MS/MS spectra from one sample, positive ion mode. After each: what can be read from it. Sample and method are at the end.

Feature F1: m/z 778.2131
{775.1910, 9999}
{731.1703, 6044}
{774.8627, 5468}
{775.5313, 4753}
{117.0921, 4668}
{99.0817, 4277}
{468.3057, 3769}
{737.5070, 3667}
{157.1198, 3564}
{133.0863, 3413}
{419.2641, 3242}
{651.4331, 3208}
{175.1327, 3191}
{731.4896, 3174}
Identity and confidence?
By mass alone: 133.0863 C6H13O3+. Possible markers: 133.0863 (polyethylene glycol unit). Formula: undetermined. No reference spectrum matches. Observed at 11.9 min.

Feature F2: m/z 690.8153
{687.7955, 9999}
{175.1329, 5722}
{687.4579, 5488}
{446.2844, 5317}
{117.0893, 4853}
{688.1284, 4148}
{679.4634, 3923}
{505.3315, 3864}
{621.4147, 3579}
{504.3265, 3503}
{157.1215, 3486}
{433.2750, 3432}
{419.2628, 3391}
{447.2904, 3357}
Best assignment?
Formula: undetermined. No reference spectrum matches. Observed at 11.1 min.

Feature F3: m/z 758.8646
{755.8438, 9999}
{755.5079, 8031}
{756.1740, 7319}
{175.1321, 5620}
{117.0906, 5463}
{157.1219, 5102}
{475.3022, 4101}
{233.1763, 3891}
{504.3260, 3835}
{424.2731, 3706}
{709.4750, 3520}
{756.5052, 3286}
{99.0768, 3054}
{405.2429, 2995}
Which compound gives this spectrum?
By mass alone: 157.1219 C9H17O2+. Formula: undetermined. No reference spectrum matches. Observed at 11.6 min.

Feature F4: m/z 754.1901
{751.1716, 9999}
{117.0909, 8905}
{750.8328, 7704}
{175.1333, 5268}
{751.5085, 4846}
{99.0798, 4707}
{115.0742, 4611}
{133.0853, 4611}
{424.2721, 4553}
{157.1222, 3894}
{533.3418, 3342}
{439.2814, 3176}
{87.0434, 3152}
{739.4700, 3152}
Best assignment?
By mass alone: 157.1222 C9H17O2+, 117.0909 C6H13O2+, 87.0434 C4H7O2+. Formula: undetermined. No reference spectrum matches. Observed at 11.2 min.

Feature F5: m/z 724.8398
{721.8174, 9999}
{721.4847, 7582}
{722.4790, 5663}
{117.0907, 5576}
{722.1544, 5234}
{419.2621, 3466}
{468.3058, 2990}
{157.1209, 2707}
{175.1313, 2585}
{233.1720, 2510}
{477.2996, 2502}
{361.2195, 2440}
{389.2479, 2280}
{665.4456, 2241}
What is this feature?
By mass alone: 117.0907 C6H13O2+. Formula: undetermined. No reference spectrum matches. Observed at 11.3 min.

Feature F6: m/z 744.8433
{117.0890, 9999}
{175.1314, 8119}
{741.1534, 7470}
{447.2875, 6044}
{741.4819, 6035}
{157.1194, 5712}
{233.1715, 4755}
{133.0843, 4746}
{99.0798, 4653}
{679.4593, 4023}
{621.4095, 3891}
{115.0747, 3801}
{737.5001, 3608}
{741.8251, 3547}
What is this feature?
Formula: undetermined. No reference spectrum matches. Observed at 10.7 min.

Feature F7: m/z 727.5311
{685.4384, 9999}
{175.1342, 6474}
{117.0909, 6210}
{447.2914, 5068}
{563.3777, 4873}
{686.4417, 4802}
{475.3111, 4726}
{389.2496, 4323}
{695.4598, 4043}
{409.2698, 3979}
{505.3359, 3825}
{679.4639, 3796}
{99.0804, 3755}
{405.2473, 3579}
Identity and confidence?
By mass alone: 117.0909 C6H13O2+, 99.0804 C6H11O+. Formula: undetermined. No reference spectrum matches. Observed at 11.9 min.

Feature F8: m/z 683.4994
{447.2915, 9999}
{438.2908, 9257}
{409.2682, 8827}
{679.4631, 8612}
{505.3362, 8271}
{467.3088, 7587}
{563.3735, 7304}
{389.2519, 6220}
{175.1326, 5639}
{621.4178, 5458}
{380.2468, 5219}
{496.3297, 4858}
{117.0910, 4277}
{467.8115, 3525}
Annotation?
By mass alone: 117.0910 C6H13O2+. Formula: undetermined. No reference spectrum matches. Observed at 12.1 min.

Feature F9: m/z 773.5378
{117.0904, 9999} <C6H13O2+>
{175.1313, 7670} <C9H19O3+>
{770.5243, 7157}
{770.1800, 6874}
{157.1210, 6576} <C9H17O2+>
{233.1755, 5185}
{770.8577, 4047}
{115.0746, 4030} <C6H11O2+>
{87.0435, 3906} <C4H7O2+>
{133.0844, 3842}
{99.0802, 3703} <C6H11O+>
{621.4174, 3579} <C32H61O11+>
{771.1861, 3501}
{439.2738, 3484}
Identity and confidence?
Tentative composition C42H77O12+. Confidence 0.52. Observed at 11.5 min.

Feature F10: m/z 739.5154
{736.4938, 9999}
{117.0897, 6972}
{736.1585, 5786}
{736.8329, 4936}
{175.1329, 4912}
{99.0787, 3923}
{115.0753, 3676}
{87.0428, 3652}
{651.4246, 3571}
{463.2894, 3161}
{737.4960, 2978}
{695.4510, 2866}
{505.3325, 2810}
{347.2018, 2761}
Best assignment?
By mass alone: 115.0753 C6H11O2+, 87.0428 C4H7O2+. Formula: undetermined. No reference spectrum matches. Observed at 11.3 min.

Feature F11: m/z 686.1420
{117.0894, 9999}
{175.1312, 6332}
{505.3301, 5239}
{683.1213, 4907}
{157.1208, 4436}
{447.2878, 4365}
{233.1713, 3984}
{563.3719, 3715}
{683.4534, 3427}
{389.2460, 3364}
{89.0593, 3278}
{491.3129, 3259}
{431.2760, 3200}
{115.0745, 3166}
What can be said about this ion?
By mass alone: 89.0593 C4H9O2+. Possible markers: 89.0593 (polyethylene glycol unit). Formula: undetermined. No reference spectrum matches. Observed at 10.8 min.

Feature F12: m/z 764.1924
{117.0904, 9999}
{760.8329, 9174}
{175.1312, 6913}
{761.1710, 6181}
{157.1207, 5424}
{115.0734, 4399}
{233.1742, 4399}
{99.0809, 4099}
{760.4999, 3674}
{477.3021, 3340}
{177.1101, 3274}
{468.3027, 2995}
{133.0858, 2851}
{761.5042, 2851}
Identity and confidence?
By mass alone: 133.0858 C6H13O3+, 99.0809 C6H11O+. Possible markers: 133.0858 (polyethylene glycol unit). Formula: undetermined. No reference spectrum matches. Observed at 10.9 min.

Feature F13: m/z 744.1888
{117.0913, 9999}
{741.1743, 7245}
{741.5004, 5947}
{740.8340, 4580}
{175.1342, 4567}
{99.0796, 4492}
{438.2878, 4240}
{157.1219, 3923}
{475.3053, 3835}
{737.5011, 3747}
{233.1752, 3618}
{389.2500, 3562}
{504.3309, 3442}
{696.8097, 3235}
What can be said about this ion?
By mass alone: 157.1219 C9H17O2+, 117.0913 C6H13O2+. Formula: undetermined. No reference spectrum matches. Observed at 11.7 min.

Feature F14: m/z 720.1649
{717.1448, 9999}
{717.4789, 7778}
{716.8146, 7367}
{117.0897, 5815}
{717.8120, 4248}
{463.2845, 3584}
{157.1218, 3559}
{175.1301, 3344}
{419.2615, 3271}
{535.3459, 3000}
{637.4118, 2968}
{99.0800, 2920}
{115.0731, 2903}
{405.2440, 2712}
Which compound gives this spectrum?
By mass alone: 157.1218 C9H17O2+. Formula: undetermined. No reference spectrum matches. Observed at 11.0 min.

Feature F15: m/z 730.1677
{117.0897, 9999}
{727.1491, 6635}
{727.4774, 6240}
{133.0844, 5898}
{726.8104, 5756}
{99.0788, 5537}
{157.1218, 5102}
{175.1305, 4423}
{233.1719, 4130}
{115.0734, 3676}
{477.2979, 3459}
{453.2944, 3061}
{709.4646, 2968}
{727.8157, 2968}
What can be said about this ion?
By mass alone: 157.1218 C9H17O2+. Formula: undetermined. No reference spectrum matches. Observed at 10.7 min.

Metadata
Sample origin: Rattus norvegicus
Mass spectrometer: impact
Preparation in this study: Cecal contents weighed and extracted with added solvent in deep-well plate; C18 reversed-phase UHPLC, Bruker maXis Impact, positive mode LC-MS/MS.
Study design: Untargeted LC-MS/MS metabolomics of rat cecal contents arranged in a 96-deep-well plate, with blank wells interleaved between samples.
This injection: material: cecal content; method: C18 reversed-phase UHPLC, positive mode, Bruker maXis Impact
